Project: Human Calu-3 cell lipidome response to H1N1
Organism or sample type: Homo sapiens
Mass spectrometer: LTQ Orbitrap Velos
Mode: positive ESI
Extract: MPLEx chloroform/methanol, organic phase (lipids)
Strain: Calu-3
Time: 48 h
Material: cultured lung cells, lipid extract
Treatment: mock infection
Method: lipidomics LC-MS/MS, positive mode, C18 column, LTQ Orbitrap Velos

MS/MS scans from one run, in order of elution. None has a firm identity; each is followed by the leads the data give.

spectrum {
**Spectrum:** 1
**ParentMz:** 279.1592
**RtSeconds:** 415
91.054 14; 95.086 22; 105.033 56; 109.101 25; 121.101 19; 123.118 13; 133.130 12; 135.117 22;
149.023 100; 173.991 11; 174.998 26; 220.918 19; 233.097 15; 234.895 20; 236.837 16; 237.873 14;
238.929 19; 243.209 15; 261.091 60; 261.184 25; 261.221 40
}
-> C16H23O4+; most likely C16H22O4 as [M+H]+. No structure assigned.

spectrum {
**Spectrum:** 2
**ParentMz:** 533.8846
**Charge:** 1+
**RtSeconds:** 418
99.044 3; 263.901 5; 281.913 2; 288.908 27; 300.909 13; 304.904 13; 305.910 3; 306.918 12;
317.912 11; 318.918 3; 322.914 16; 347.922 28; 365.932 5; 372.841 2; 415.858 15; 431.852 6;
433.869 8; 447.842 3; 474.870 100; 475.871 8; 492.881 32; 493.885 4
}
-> Likely inorganic or metal-containing ion. (p = 0.80)

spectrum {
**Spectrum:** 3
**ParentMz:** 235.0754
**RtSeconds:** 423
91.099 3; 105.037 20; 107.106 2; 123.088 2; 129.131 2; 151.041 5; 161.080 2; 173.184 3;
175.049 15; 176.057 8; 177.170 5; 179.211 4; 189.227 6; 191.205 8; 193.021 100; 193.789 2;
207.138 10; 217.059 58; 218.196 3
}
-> Ion formula probably C16H11O2+. This scan alone may not settle the call. Some main peaks are unassigned, so the spectrum may be mixed.

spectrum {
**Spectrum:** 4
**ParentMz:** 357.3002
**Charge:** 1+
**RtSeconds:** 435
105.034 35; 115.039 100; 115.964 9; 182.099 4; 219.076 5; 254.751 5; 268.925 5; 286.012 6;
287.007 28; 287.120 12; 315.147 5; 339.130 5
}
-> C21H41O4+; most likely C21H40O4 as [M+H]+. No structure assigned. This scan alone may not settle the call. (p = 0.90)

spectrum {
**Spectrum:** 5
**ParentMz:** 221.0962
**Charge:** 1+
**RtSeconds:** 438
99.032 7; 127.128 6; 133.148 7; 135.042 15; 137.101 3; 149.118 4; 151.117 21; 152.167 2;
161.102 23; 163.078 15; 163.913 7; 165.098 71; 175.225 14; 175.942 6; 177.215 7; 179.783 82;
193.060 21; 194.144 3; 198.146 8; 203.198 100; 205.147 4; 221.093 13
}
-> Ion formula C16H13O+; adduct and structure open. This scan alone may not settle the call. Some main peaks are unassigned, so the spectrum may be mixed.

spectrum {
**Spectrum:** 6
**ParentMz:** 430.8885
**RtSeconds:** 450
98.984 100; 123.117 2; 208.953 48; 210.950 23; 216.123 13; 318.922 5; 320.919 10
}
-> Likely inorganic or metal-containing ion. (p = 0.80)

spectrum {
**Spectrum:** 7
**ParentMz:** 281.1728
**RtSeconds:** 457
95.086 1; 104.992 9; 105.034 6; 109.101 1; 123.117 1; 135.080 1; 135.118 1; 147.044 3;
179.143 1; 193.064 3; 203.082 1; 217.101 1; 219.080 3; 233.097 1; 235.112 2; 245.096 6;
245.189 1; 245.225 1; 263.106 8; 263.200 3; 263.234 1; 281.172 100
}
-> Small ions: 135.080 C9H11O+, 123.117 C9H15+, 109.101 C8H13+, 95.086 C7H11+. No formula scored well. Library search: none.

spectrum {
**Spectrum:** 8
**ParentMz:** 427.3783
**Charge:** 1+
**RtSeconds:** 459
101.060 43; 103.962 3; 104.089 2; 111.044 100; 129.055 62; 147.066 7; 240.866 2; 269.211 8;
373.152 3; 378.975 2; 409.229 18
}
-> C26H51O4+; most likely C26H50O4 as [M+H]+. No structure assigned. (p = 0.99).
Candidates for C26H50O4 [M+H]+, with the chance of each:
- bis(8-methylnonyl) hexanedioate, CC(C)CCCCCCCOC(=O)CCCCC(=O)OCCCCCCCC(C)C (21%)
- didecyl hexanedioate, CCCCCCCCCCOC(=O)CCCCC(=O)OCCCCCCCCCC (8%)
- bis(5-methyl-2-propan-2-ylhexyl) hexanedioate, CC(C)CCC(COC(=O)CCCCC(=O)OCC(CCC(C)C)C(C)C)C(C)C (3%)
- something else (68%)

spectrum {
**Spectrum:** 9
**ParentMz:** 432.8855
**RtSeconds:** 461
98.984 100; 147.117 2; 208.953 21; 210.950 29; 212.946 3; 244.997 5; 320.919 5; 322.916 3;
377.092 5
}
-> Likely inorganic or metal-containing ion. (p = 0.80)

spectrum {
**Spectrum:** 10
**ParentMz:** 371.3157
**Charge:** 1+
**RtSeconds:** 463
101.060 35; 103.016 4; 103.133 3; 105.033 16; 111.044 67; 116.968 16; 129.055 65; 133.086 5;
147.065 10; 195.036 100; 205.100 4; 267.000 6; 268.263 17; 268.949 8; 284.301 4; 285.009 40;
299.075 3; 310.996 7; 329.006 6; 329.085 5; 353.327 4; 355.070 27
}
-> Ion formula C22H43O4+; adduct and structure open.

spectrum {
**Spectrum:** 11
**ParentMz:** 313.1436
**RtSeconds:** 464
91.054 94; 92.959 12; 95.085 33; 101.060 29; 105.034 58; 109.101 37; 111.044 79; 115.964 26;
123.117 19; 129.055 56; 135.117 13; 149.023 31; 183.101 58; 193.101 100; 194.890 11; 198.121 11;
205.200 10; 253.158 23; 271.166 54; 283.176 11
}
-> C19H21O4+; most likely C19H20O4 as [M+H]+. No structure assigned. (p = 0.84)

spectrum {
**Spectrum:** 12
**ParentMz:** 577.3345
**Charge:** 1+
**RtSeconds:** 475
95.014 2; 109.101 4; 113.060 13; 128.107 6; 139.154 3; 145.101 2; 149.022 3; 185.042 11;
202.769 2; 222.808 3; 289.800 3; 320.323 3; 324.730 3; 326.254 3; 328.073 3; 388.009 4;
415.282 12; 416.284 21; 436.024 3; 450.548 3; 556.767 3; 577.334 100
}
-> Precursor loses C6H10O5 to 415.282. Ion formula probably C30H50NaO9+.

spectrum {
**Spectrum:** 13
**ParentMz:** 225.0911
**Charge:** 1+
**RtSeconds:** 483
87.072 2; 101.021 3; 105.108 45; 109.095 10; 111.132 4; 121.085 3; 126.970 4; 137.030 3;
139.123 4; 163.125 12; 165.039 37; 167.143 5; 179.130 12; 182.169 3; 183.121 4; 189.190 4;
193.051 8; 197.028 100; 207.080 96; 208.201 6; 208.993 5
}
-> Precursor loses H2O to 207.080. Ion formula C15H13O2+; adduct and structure open. This scan alone may not settle the call. Some main peaks are unassigned, so the spectrum may be mixed.

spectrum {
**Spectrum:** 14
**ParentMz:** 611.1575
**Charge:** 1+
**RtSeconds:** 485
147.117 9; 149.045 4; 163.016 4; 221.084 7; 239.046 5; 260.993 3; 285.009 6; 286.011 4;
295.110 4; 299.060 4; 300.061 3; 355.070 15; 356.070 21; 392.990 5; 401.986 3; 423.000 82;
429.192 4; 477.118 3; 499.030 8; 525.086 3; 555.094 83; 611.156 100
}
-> Precursor loses C4H8 to 555.094. Small ions: 147.117 C11H15+. No formula scored well. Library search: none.

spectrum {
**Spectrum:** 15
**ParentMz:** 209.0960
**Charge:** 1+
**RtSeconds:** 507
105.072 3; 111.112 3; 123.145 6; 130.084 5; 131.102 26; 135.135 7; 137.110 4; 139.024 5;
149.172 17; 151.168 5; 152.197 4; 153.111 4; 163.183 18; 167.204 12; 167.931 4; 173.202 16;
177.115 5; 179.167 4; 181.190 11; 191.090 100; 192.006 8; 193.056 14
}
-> Ion formula C15H13O+; adduct and structure open. This scan alone may not settle the call. Some main peaks are unassigned, so the spectrum may be mixed.

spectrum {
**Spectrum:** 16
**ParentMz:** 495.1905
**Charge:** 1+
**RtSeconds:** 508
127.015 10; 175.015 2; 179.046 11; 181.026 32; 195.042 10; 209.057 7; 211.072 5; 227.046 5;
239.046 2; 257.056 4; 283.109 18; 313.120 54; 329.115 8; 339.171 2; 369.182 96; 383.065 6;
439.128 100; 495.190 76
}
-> Precursor loses C4H8 to 439.128. Candidate ion formulas, none certain: C21H37O9P2+ (100% of fragment height). The first would be C21H36O9P2 as [M+H]+. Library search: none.

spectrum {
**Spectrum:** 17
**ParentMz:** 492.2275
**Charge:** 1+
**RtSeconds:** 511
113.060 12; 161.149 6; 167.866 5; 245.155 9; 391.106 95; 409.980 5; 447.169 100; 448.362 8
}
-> Precursor loses C2H7N to 447.169. Small ions: 113.060 C6H9O2+. Candidate ion formulas, none certain: C31H30N3O3+ (73% of fragment height). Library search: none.

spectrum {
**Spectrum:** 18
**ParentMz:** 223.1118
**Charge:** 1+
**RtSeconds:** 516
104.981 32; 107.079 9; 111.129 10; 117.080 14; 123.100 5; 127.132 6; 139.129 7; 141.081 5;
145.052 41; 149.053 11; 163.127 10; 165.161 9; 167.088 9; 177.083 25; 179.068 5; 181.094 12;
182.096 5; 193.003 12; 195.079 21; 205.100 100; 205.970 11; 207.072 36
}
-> Precursor loses H2O to 205.100. Ion formula C16H15O+; adduct and structure open. This scan alone may not settle the call. Some main peaks are unassigned, so the spectrum may be mixed.

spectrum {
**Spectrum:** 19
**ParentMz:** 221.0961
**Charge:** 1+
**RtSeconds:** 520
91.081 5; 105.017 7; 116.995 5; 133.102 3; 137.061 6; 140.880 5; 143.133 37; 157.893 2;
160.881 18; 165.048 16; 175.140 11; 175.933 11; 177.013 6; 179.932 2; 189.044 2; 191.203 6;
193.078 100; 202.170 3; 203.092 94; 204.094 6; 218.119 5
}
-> Ion formula C16H13O+; adduct and structure open. This scan alone may not settle the call. Some main peaks are unassigned, so the spectrum may be mixed.

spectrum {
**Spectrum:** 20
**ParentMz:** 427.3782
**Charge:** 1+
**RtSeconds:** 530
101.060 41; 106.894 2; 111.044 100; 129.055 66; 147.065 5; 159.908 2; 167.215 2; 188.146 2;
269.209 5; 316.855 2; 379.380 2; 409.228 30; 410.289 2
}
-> C26H51O4+; most likely C26H50O4 as [M+H]+. No structure assigned. (p = 0.98).
Candidates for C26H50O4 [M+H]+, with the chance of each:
- bis(8-methylnonyl) hexanedioate, CC(C)CCCCCCCOC(=O)CCCCC(=O)OCCCCCCCC(C)C (21%)
- didecyl hexanedioate, CCCCCCCCCCOC(=O)CCCCC(=O)OCCCCCCCCCC (8%)
- bis(5-methyl-2-propan-2-ylhexyl) hexanedioate, CC(C)CCC(COC(=O)CCCCC(=O)OCC(CCC(C)C)C(C)C)C(C)C (3%)
- something else (68%)

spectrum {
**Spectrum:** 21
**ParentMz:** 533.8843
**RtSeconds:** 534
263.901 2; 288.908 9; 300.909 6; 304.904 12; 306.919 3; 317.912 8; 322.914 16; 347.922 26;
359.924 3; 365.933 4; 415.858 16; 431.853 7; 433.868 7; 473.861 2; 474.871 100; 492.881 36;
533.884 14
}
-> Likely inorganic or metal-containing ion. (p = 0.80)

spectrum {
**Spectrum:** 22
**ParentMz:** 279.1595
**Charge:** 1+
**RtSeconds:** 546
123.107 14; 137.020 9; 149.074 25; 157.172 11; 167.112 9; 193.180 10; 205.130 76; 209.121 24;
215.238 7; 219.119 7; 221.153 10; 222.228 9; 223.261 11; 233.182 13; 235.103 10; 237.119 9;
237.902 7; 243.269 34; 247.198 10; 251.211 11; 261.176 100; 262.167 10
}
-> Ion formula C16H23O4+; adduct and structure open. This scan alone may not settle the call. Some main peaks are unassigned, so the spectrum may be mixed.
